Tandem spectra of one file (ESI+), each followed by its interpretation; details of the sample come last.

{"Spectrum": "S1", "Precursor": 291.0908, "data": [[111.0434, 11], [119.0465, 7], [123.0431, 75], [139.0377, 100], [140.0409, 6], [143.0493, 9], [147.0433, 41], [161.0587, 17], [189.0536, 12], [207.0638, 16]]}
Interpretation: Likely epicatechin, Oc1cc(O)c2c(c1)OC(c1ccc(O)c(O)c1)C(O)C2 (C15H14O6, [M+H]+). Likely class: Flavonoids. (p = 0.81). It comes off at 41 s.
Peaks: 207.0638 = C11H11O4+ (C4H4O2 lost); 189.0536 = C11H9O3+; 161.0587 = C10H9O2+; 147.0433 = C9H7O2+; 143.0493 = C10H7O+; 139.0377 = C7H7O3+; 123.0431 = C7H7O2+; 111.0434 = C6H7O2+ from *c1ccc(O)c(O)c1
Possible structures for C15H14O6 [M+H]+ (probability): epicatechin, Oc1cc(O)c2c(c1)OC(c1ccc(O)c(O)c1)C(O)C2 (81%); other (19%)

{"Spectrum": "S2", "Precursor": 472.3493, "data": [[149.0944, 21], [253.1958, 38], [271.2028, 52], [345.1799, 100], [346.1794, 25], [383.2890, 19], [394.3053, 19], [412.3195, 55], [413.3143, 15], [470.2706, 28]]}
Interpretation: Best ion formula, uncertain: C29H46NO4+. It comes off at 158 s.

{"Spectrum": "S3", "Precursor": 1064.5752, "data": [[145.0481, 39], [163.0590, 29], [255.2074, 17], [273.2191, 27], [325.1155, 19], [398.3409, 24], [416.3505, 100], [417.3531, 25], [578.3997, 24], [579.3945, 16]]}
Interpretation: Best ion formula, uncertain: C51H86NO22+. (p = 0.62). It comes off at 162 s.
Peaks: 416.3505 = C27H46NO2+; 398.3409 = C27H44NO+; 273.2191 = C19H29O+; 163.0590 = C6H11O5+; 145.0481 = C6H9O4+
Possible structures (probability): CC1CCC2(NC1)OC1CC3C4CCC5CC(OC6OC(CO)C(OC7OC(CO)C(O)C(OC8OC(CO)C(O)C(O)C8O)C7OC7OC(CO)C(O)C(O)C7O)C(O)C6O)CCC5(C)C4CCC3(C)C1C2C as [M+H]+ (15%); CC1CCC2(NC1)OC1CC3C4CCC5CC(OC6OC(CO)C(OC7OC(CO)C(O)C(OC8OC(CO)C(O)C(O)C8OC8OC(CO)C(O)C(O)C8O)C7O)C(O)C6O)CCC5(C)C4CCC3(C)C1C2C as [M+H]+ (6%); Graecunin E, CC1CCC2(OC1)OC1CC3C4CC=C5CC(OC6OC(COC7OC(C)C(O)C(O)C7OC7OC(CO)C(OC8OC(CO)C(O)C(O)C8O)C(O)C7O)C(O)C(O)C6O)CCC5(C)C4CCC3(C)C1C2C as [M+NH4]+ (3%); other (76%)

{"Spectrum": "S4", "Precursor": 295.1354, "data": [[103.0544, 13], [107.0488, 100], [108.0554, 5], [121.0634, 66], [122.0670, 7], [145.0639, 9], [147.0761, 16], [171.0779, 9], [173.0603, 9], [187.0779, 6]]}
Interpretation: Likely formula C19H18O3 ([M+H]+, ion C19H19O3+). (p = 0.72). It comes off at 255 s.
Peaks: 173.0603 = C11H9O2+; 145.0639 = C10H9O+; 121.0634 = C8H9O+; 107.0488 = C7H7O+; 103.0544 = C8H7+

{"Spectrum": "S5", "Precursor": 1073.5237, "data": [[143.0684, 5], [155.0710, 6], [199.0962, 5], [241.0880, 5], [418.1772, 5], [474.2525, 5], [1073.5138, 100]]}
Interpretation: [M+Na]+ of C50H82O23; a weak lead is Gitonin, CC1CCC2(OC1)OC1CC3C4CCC5CC(OC6OC(CO)C(OC7OC(CO)C(O)C(OC8OCC(O)C(O)C8O)C7OC7OC(CO)C(O)C(O)C7O)C(O)C6O)C(O)CC5(C)C4CCC3(C)C1C2C or something close to it. Likely class: Steroids and steroid derivatives. This ion alone may not settle the call. (p = 0.51). It comes off at 312 s.
Peaks: 1073.5138 = precursor; 241.0880 = C15H13O3+; 155.0710 = C8H11O3+

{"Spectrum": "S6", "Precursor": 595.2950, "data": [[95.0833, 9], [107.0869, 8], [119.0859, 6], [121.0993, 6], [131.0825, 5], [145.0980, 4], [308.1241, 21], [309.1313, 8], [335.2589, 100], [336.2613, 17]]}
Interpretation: Tentatively the lipid LPI 18:3 (C27H47O12P, [M+H]+). (p = 0.60). It comes off at 319 s.
Peaks: 335.2589 = C21H35O3+; 309.1313 = C16H21O6+; 121.0993 = C9H13+; 119.0859 = C9H11+; 107.0869 = C8H11+

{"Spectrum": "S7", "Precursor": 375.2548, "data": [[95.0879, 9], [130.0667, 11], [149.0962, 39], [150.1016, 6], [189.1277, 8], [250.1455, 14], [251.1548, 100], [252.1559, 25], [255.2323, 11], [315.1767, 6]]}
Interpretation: Ion formula C21H36NaO4+; adduct and structure open. This ion alone may not settle the call. Some main peaks are unassigned, so the spectrum may be mixed. It comes off at 392 s.

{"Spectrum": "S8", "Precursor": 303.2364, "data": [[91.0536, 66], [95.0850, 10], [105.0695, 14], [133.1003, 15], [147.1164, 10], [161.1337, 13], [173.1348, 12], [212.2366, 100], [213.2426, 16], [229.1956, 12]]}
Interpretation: Ion formula C20H31O2+; adduct and structure open. (p = 0.95). It comes off at 422 s.
Peaks: 229.1956 = C17H25+ (C3H6O2 lost); 161.1337 = C12H17+; 147.1164 = C11H15+; 133.1003 = C10H13+; 105.0695 = C8H9+; 95.0850 = C7H11+; 91.0536 = C7H7+

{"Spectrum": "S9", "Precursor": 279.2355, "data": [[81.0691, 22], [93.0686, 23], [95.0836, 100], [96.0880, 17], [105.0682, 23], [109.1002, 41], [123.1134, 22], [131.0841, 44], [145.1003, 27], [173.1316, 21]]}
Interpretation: Likely the lipid FA 18:3 (C18H30O2, [M+H]+). (p = 0.79). It comes off at 428 s.
Peaks: 145.1003 = C11H13+; 131.0841 = C10H11+; 109.1002 = C8H13+; 105.0682 = C8H9+; 95.0836 = C7H11+; 93.0686 = C7H9+; 81.0691 = C6H9+

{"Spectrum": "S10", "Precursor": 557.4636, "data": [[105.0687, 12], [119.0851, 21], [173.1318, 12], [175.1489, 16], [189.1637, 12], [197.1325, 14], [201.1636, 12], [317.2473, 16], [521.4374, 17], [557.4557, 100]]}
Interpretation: Best ion formula, uncertain: C36H61O4+. (p = 0.81). It comes off at 430 s.
Peaks: 557.4557 = precursor; 521.4374 = C36H57O2+ (2 H2O lost); 317.2473 = C21H33O2+; 201.1636 = C15H21+; 197.1325 = C15H17+; 189.1637 = C14H21+; 175.1489 = C13H19+; 173.1318 = C13H17+; 119.0851 = C9H11+; 105.0687 = C8H9+

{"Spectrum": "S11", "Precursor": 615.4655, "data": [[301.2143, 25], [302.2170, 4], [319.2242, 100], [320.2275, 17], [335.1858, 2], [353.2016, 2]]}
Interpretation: Best ion formula, uncertain: C36H64NaO6+. A better scan would help confirm this. (p = 0.86). It comes off at 430 s.

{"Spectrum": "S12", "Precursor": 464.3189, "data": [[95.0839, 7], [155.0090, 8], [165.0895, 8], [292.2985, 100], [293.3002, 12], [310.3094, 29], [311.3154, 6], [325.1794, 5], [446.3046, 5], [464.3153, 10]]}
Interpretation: Tentatively the lipid LPE O-18:2 (C23H46NO6P, [M+H]+). A better scan would help confirm this. (p = 0.64). It comes off at 464 s.
Peaks: 464.3153 = precursor; 446.3046 = C23H45NO5P+ (H2O lost); 325.1794 = C14H30O6P+; 310.3094 = C20H40NO+; 292.2985 = C20H38N+; 165.0895 = C10H13O2+; 155.0090 = C3H8O5P+; 95.0839 = C7H11+

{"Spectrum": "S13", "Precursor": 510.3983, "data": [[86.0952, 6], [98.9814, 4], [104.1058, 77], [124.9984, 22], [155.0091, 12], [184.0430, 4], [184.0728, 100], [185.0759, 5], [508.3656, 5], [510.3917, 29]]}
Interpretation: Likely the lipid LPC O-18:0 (C26H56NO6P, [M+H]+). (p = 0.76). It comes off at 537 s.
Peaks: 510.3917 = precursor; 184.0728 = C5H15NO4P+; 155.0091 = C3H8O5P+; 124.9984 = C2H6O4P+; 104.1058 = C5H14NO+; 86.0952 = C5H12N+

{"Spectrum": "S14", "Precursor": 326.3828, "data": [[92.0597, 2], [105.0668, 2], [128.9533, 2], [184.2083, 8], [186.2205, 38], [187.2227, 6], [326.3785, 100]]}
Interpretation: [M]+ of C22H48N; a weak lead is Didecyl-dimethylammonium, CCCCCCCCCC[N+](C)(C)CCCCCCCCCC or something close to it. (p = 0.58). It comes off at 572 s.
Peaks: 326.3785 = precursor; 186.2205 = C12H28N+
Possible structures for C22H48N [M]+ (probability): Didecyl-dimethylammonium, CCCCCCCCCC[N+](C)(C)CCCCCCCCCC (43%); other (57%)

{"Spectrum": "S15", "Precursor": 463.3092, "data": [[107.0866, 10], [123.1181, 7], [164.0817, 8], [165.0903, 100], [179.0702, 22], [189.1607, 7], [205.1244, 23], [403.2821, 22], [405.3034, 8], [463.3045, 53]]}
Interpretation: Best ion formula, uncertain: C27H43O6+. A better scan would help confirm this. (p = 0.69). It comes off at 573 s.
Peaks: 463.3045 = precursor; 405.3034 = C25H41O4+ (C2H2O2 lost); 403.2821 = C25H39O4+ (C2H4O2 lost); 205.1244 = C13H17O2+; 179.0702 = C10H11O3+; 165.0903 = C10H13O2+; 123.1181 = C9H15+; 107.0866 = C8H11+

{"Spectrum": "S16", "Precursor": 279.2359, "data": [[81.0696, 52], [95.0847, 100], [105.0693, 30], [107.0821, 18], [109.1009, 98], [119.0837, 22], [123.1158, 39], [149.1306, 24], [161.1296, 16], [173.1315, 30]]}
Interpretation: Likely the lipid FA 18:3 (C18H30O2, [M+H]+). (p = 0.79). It comes off at 587 s.
Peaks: 149.1306 = C11H17+; 123.1158 = C9H15+; 119.0837 = C9H11+; 109.1009 = C8H13+; 105.0693 = C8H9+; 95.0847 = C7H11+; 81.0696 = C6H9+

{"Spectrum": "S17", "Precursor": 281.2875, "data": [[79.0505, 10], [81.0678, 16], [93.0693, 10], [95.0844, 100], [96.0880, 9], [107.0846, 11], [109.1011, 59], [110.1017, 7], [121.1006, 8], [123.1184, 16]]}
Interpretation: Likely formula C19H36O ([M+H]+, ion C19H37O+). (p = 0.87). It comes off at 591 s.
Peaks: 123.1184 = C9H15+; 121.1006 = C9H13+; 109.1011 = C8H13+; 107.0846 = C8H11+; 95.0844 = C7H11+; 93.0693 = C7H9+

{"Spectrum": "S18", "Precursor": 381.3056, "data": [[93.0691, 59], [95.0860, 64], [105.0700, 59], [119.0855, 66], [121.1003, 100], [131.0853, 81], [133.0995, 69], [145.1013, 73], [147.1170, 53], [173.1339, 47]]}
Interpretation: Best ion formula, uncertain: C23H41O4+. (p = 0.53). It comes off at 609 s.
Peaks: 173.1339 = C13H17+; 147.1170 = C11H15+; 145.1013 = C11H13+; 133.0995 = C10H13+; 131.0853 = C10H11+; 121.1003 = C9H13+; 119.0855 = C9H11+; 105.0700 = C8H9+; 95.0860 = C7H11+; 93.0691 = C7H9+

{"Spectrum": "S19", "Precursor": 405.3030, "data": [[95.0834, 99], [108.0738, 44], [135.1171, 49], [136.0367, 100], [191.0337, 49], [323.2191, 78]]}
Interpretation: Best ion formula, uncertain: C25H41O4+. A better scan would help confirm this. It comes off at 614 s.

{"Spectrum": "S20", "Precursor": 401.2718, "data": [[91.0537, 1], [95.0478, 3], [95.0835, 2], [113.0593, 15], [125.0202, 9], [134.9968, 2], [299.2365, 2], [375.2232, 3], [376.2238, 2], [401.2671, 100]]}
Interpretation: Likely formula C23H38O4 ([M+Na]+, ion C23H38NaO4+). (p = 0.88). It comes off at 626 s.
Peaks: 401.2671 = precursor; 125.0202 = C4H6NaO3+; 113.0593 = C6H9O2+; 91.0537 = C7H7+
Possible structures for C23H38O4 [M+Na]+ (probability): Persenone A, CCCCCC=CCC=CCCCCCC=CC(=O)CC(O)COC(C)=O (7%); CCC=CC=CC=CCCCCCCCCC1(C)CC(C)(CC(=O)O)OO1 (6%); other (87%)

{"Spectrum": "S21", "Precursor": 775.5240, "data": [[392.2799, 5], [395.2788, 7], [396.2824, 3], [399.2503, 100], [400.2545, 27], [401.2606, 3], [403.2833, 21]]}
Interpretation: Best ion formula, uncertain: C46H72NaO8+. (p = 0.60). It comes off at 674 s.

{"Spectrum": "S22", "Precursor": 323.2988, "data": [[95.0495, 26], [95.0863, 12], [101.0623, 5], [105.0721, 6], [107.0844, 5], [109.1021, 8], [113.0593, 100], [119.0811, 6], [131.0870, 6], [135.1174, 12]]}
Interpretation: Likely formula C21H38O2 ([M+H]+, ion C21H39O2+). (p = 0.78). It comes off at 692 s.
Peaks: 135.1174 = C10H15+; 131.0870 = C10H11+; 113.0593 = C6H9O2+; 109.1021 = C8H13+; 107.0844 = C8H11+; 95.0863 = C7H11+; 95.0495 = C6H7O+
Possible structures for C21H38O2 [M+H]+ (probability): pentadecyl (2E,4E)-hexa-2,4-dienoate, CC=CC=CC(=O)OCCCCCCCCCCCCCCC (18%); other (82%)

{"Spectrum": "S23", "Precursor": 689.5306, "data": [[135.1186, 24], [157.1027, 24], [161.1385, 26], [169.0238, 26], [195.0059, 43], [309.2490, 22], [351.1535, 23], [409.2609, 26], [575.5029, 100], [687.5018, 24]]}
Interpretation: Tentatively the lipid PE O-32:3 (C37H70NO7P, [M+NH4]+). A better scan would help confirm this. (p = 0.58). It comes off at 835 s.
Peaks: 169.0238 = C6H5N2O4+; 157.1027 = C12H13+; 135.1186 = C10H15+

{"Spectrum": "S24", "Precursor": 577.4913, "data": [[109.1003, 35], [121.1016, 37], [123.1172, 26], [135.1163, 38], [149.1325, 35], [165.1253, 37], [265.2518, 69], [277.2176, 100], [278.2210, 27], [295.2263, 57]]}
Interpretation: Best ion formula, uncertain: C36H65O5+. (p = 0.63). It comes off at 838 s.
Peaks: 295.2263 = C18H31O3+; 277.2176 = C18H29O2+; 265.2518 = C18H33O+; 149.1325 = C11H17+; 135.1163 = C10H15+; 123.1172 = C9H15+; 121.1016 = C9H13+; 109.1003 = C8H13+

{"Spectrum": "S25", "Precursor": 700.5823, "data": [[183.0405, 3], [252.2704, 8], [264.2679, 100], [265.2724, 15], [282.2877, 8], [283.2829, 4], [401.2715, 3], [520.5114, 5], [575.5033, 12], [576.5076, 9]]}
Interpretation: Likely formula C40H77NO8 ([M+H]+, ion C40H78NO8+). Likely class: Sphingolipids. (p = 0.94). It comes off at 914 s.
Peaks: 575.5033 = C37H67O4+; 520.5114 = C34H66NO2+; 264.2679 = C18H34N+; 252.2704 = C17H34N+

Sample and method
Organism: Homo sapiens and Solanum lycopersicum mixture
MS platform: maXis
Material: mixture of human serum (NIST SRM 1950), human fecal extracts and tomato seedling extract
Serum percent: 0
Extract: 70/30 methanol/water, SPE Oasis HLB
Data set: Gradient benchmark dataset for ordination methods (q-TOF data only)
